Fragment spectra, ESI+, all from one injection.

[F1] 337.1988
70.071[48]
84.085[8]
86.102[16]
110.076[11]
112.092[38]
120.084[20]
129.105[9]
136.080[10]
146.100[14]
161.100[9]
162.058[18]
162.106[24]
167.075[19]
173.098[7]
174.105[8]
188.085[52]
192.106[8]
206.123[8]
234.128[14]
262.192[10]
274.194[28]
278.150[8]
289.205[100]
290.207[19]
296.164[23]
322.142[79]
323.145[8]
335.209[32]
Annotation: Reads as calcium adduct ion (CaC14H35NO3S+). RT = 3.1 min

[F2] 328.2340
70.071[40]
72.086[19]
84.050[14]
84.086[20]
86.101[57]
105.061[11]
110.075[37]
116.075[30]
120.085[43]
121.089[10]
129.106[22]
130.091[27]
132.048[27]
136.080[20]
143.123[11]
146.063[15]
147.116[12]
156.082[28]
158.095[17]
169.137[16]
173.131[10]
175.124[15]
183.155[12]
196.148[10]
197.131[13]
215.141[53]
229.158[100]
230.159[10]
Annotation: Ion formula probably C14H34NO7+. This spectrum alone may not be enough to confirm it. Much of the strong signal is not assigned to this ion. RT = 3.1 min

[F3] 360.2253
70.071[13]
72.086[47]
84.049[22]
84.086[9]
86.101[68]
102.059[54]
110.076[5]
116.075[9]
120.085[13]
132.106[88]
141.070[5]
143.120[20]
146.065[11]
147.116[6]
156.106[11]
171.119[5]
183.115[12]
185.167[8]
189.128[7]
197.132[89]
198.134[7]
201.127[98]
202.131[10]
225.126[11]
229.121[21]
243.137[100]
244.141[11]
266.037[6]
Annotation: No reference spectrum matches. No confident formula. RT = 3.1 min

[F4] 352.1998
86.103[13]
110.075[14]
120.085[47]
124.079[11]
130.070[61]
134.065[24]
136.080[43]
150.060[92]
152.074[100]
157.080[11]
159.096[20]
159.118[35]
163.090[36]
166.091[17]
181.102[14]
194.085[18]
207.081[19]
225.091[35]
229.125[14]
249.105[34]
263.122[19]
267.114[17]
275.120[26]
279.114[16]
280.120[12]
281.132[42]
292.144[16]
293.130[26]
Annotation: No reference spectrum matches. No confident formula. RT = 3.2 min

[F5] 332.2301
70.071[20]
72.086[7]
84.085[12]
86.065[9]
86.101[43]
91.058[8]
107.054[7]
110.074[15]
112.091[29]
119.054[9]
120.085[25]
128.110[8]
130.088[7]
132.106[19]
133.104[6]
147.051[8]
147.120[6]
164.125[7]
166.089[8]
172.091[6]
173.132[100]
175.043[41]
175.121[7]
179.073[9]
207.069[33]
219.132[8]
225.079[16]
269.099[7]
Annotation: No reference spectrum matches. No confident formula. RT = 3.4 min

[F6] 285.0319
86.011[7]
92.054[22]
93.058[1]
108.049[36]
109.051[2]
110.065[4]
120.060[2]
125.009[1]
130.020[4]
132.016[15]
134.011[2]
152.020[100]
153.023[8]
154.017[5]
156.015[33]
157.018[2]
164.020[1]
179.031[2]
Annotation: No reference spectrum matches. Candidate ion formulas, none certain: C7H14N2O6PS+ (96% of fragment height). RT = 3.5 min

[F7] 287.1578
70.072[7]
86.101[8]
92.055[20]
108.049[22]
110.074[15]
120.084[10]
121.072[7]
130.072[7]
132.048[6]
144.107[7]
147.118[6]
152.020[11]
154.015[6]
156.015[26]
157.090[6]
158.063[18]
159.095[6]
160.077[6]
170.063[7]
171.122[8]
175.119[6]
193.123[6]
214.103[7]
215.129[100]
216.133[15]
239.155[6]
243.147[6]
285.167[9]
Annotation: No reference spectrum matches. No confident formula. RT = 3.6 min

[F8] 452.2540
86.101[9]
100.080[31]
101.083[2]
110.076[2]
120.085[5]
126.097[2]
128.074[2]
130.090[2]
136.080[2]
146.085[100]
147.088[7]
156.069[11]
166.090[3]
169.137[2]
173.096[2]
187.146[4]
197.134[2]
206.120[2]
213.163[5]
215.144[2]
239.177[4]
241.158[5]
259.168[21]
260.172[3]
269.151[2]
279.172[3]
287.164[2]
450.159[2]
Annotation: Ion formula probably C20H38NO10+. This spectrum alone may not be enough to confirm it. Much of the strong signal is not assigned to this ion. RT = 3.6 min

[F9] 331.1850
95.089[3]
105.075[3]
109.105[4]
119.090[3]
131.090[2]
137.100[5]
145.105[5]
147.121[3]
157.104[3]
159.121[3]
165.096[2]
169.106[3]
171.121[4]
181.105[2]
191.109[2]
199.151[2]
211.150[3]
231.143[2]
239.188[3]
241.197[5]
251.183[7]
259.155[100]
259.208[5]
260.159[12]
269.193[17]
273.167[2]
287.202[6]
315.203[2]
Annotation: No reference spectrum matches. Candidate ion formulas, none certain: C19H27N2OS+ (81% of fragment height). RT = 3.8 min

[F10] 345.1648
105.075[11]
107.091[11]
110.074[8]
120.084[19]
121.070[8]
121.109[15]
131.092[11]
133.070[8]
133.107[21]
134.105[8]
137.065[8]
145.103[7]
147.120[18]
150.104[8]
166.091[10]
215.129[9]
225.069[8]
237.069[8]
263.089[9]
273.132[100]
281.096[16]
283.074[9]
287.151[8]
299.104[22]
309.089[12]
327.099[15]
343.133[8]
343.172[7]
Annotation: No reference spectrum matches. Candidate ion formulas, none certain: C19H25N2O2S+ (50% of fragment height). RT = 3.9 min

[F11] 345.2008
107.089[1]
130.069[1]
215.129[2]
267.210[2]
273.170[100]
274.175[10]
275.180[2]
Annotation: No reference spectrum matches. Candidate ion formulas, none certain: C20H29N2OS+ (80% of fragment height). RT = 4.1 min

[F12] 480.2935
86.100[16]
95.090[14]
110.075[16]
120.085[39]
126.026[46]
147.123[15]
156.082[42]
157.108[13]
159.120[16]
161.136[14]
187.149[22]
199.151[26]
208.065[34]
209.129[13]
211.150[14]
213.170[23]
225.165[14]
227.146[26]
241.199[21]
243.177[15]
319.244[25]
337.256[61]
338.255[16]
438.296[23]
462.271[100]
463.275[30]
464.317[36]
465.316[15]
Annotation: Ion formula probably C26H42NO7+. This spectrum alone may not be enough to confirm it. Much of the strong signal is not assigned to this ion. RT = 4.1 min

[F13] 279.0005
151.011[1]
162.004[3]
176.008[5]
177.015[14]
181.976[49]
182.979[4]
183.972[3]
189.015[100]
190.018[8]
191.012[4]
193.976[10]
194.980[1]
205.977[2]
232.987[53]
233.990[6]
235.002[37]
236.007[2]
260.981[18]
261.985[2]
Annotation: Likely metal adduct ion. RT = 4.1 min

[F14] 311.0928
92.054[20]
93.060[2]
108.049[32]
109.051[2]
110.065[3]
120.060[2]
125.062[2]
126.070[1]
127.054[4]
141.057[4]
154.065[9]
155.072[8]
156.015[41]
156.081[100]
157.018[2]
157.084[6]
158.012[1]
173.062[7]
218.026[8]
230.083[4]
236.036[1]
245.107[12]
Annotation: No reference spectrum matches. No confident formula. RT = 4.2 min

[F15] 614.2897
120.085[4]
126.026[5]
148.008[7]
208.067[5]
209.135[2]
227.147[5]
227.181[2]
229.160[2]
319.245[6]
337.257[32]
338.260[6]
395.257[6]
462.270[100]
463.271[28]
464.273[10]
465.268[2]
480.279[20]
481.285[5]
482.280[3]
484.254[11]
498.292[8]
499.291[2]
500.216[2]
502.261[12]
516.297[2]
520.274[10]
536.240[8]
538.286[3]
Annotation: Ion C26H49N2O10S2+, likely [M+NH4]+ of C26H45NO10S2; structure open. The selected precursor is its M+1 isotope peak. RT = 4.2 min

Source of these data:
Organism: Mus musculus
Mass spectrometer: impact
Treatment: uninfected control
Latitude and longitude as deposited: 32.84 N, 117.26 W
Health: healthy
Time: day 90 post-infection
Method: LC-MS C18 positive ESI, maXis Impact
Material: feces
Extract: 50% methanol
Infection phase: post
Accession: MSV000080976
